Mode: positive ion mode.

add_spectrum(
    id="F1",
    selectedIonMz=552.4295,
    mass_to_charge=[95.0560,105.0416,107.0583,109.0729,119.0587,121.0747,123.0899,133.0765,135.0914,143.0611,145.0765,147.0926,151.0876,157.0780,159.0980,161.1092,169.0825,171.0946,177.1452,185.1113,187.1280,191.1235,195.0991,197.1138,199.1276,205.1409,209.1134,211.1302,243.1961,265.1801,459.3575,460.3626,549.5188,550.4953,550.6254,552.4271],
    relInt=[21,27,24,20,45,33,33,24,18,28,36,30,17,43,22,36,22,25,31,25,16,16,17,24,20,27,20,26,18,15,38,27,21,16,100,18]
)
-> Fragments with one fitting formula: 145.0765 C9H9N2+, 135.0914 C8H11N2+, 133.0765 C8H9N2+. No confident formula. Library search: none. Retention 467 s.

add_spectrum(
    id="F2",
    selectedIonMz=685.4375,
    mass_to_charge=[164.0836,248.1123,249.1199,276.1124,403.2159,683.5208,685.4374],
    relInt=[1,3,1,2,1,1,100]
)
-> Best ion formula, uncertain: C42H63NaO4P+. Another ion of the same compound would help confirm this. Retention 478 s.

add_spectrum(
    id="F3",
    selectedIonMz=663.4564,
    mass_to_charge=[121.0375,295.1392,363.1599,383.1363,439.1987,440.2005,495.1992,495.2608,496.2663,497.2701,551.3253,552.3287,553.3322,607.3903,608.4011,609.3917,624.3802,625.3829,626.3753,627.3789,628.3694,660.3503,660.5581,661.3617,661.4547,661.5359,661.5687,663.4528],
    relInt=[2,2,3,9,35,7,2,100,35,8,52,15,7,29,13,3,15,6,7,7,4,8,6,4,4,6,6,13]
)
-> Composition C42H64O4P+; not identified further. This scan alone may not settle the call. Some main peaks are unassigned, so the spectrum may be mixed. Retention 482 s.

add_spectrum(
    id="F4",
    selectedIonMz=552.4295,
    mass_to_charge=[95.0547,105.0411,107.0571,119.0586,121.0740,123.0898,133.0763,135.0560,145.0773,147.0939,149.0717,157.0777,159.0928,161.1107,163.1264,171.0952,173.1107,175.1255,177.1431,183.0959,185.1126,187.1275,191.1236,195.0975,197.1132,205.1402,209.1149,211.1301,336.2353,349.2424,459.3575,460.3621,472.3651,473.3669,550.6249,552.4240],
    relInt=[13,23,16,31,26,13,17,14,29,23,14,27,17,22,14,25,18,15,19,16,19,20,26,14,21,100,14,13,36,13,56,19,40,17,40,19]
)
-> Fragments with one fitting formula: 133.0763 C8H9N2+. No confident formula. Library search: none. Retention 496 s.

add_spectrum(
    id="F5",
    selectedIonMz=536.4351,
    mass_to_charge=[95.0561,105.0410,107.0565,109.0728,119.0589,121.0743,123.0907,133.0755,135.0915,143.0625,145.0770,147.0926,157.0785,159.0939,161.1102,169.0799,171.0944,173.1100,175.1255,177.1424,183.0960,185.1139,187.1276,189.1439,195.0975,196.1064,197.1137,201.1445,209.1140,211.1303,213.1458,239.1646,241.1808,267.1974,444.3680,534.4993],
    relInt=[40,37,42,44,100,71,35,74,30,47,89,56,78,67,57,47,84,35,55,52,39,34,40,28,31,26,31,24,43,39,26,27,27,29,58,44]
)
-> Fragments with one fitting formula: 135.0915 C8H11N2+, 133.0755 C8H9N2+. No confident formula. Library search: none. Retention 542 s.

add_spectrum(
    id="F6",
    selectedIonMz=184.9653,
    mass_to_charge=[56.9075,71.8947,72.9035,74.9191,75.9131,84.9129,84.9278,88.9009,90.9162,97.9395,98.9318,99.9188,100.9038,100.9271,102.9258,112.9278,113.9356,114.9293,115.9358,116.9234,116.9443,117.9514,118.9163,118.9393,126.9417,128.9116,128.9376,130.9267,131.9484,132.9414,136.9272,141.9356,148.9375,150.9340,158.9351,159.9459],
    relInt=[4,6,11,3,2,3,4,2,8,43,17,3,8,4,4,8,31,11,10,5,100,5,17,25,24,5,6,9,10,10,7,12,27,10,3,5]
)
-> Reads as inorganic or metal-containing ion. Retention 594 s.

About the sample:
Organism or sample type: Moorena bouillonii
Instrument: impact HD
Study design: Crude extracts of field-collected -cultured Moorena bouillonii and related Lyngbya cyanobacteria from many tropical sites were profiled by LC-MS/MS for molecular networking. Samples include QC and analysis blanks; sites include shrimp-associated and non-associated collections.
Latitude and longitude as deposited: 13.45 N, 144.66 E
Setting: Guam
Material: cyanobacterial biomass
Shrimp association: shrimp
Extract: dichloromethane-methanol (2:1)
Data set: Moorena bouillonii extracts
